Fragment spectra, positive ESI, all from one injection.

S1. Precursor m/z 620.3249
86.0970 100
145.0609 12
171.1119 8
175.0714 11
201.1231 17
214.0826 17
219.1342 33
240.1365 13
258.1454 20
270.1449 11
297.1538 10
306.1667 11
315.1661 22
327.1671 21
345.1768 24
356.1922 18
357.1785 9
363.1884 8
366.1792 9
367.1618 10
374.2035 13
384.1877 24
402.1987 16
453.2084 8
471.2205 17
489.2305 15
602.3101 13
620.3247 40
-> Low-mass fragments fit 145.0609 C5H9N2O3+, 86.0970 C5H12N+. Possible markers: 86.0970 (leucine or isoleucine immonium). Elutes at 3.9 min.

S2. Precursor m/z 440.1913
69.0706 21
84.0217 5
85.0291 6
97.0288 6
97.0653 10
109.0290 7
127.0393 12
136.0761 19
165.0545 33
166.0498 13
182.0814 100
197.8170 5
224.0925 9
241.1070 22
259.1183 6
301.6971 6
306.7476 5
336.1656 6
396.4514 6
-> Best ion formula, uncertain: C21H30NO9+. Elutes at 4.1 min.
Fragment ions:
69.0706 = C5H9+
85.0291 = C4H5O2+
97.0288 = C5H5O2+
97.0653 = C6H9O+
109.0290 = C6H5O2+
127.0393 = C6H7O3+
136.0761 = C8H10NO+
165.0545 = C9H9O3+
166.0498 = C8H8NO3+
182.0814 = C9H12NO3+
224.0925 = C11H14NO4+
241.1070 = C12H17O5+
259.1183 = C12H19O6+
336.1656 = C14H26NO8+

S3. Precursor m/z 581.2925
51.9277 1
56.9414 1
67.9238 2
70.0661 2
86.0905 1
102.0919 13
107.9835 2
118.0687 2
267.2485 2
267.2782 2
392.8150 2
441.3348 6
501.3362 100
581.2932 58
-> Neutral losses: SO3 to 501.3362. Low-mass fragments fit 102.0919 C5H12NO+. Tentative formulas, best first: C26H49N2O8S2+ (61% of fragment height). Elutes at 3.6 min.

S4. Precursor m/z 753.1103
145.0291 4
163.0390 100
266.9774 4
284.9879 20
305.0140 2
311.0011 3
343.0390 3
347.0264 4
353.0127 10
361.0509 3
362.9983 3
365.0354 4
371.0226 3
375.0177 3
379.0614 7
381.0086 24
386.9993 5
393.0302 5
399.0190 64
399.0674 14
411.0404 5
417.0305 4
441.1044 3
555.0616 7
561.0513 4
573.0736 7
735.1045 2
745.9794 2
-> Tentative formulas, best first: C26H29N2O24+ (95% of fragment height). Elutes at 3.8 min.

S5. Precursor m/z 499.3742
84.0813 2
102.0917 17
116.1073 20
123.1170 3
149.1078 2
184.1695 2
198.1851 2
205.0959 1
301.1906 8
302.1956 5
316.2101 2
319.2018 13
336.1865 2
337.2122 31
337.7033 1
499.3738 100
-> Low-mass fragments fit 149.1078 C9H13N2+, 123.1170 C9H15+, 116.1073 C6H14NO+, 102.0917 C5H12NO+. Elutes at 3.4 min.

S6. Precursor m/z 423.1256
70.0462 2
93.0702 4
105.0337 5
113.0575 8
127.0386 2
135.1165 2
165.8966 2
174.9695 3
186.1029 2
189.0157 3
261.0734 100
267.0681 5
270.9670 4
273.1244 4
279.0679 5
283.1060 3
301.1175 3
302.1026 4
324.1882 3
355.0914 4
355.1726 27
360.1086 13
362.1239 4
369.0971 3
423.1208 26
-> Best ion formula, uncertain: C18H24NaO10+. Elutes at 4.3 min.
Fragment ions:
105.0337 = C7H5O+
113.0575 = C4H10NaO2+
261.0734 = C12H14NaO5+
267.0681 = C7H16NaO9+
279.0679 = C8H16NaO9+

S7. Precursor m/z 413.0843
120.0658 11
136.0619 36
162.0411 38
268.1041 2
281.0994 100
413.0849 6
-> Low-mass fragments fit 162.0411 C6H4N5O+, 136.0619 C5H6N5+, 120.0658 C4H10NO3+. Possible markers: 136.0619 (protonated adenine). Elutes at 3.3 min.

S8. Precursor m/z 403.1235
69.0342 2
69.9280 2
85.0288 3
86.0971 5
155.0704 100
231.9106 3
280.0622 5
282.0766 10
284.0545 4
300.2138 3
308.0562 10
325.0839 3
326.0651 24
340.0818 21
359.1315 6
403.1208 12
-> Best ion formula, uncertain: C17H23O11+. This ion alone may not settle the call. Elutes at 4.1 min.
Fragment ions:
155.0704 = C8H11O3+
403.1208 = C17H23O11+ (precursor)

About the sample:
Organism listed for the study: Viridiplantae
Acquired on: Orbitrap Fusion
Study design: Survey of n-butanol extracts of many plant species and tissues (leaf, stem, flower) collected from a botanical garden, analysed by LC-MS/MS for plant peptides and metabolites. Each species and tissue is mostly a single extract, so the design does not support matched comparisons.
Setting: botanical garden, adult live plants
Data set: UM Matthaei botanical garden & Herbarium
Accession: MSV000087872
